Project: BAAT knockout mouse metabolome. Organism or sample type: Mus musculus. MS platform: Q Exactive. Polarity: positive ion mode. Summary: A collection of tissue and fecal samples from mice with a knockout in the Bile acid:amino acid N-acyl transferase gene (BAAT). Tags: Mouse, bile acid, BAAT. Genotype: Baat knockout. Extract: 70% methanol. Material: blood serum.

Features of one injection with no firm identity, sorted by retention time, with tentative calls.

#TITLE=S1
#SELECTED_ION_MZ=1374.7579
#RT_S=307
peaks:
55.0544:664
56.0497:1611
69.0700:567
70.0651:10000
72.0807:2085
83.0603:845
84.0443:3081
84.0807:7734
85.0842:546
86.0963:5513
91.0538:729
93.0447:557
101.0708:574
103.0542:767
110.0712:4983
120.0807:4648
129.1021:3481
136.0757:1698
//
Small ions: 136.0757 C8H10NO+, 129.1021 C6H13N2O+, 120.0807 C8H10N+, 110.0712 C5H8N3+, 103.0542 C8H7+, 101.0708 C4H9N2O+, 93.0447 C5H5N2+, 91.0538 C7H7+, 86.0963 C5H12N+, 84.0807 C5H10N+, 84.0443 C4H6NO+, 83.0603 C4H7N2+, 72.0807 C4H10N+, 70.0651 C4H8N+, 69.0700 C5H9+, 56.0497 C3H6N+, 55.0544 C4H7+.

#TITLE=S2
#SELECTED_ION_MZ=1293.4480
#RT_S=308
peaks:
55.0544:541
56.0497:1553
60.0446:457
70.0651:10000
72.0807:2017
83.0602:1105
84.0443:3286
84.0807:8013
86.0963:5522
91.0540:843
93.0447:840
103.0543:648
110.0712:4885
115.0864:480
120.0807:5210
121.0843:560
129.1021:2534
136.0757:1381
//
Small ions: 136.0757 C8H10NO+, 129.1021 C6H13N2O+, 120.0807 C8H10N+, 110.0712 C5H8N3+, 103.0543 C8H7+, 93.0447 C5H5N2+, 91.0540 C7H7+, 86.0963 C5H12N+, 84.0807 C5H10N+, 84.0443 C4H6NO+, 83.0602 C4H7N2+, 72.0807 C4H10N+, 70.0651 C4H8N+, 56.0497 C3H6N+, 55.0544 C4H7+.

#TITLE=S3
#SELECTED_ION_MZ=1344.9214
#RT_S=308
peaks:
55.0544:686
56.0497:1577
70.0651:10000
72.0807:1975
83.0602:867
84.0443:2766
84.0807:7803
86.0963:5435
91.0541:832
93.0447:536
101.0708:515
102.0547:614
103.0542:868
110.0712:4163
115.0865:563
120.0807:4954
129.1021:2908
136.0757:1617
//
Small ions: 136.0757 C8H10NO+, 129.1021 C6H13N2O+, 120.0807 C8H10N+, 115.0865 C5H11N2O+, 110.0712 C5H8N3+, 103.0542 C8H7+, 102.0547 C4H8NO2+, 101.0708 C4H9N2O+, 93.0447 C5H5N2+, 91.0541 C7H7+, 86.0963 C5H12N+, 84.0807 C5H10N+, 84.0443 C4H6NO+, 83.0602 C4H7N2+, 72.0807 C4H10N+, 70.0651 C4H8N+, 56.0497 C3H6N+, 55.0544 C4H7+.
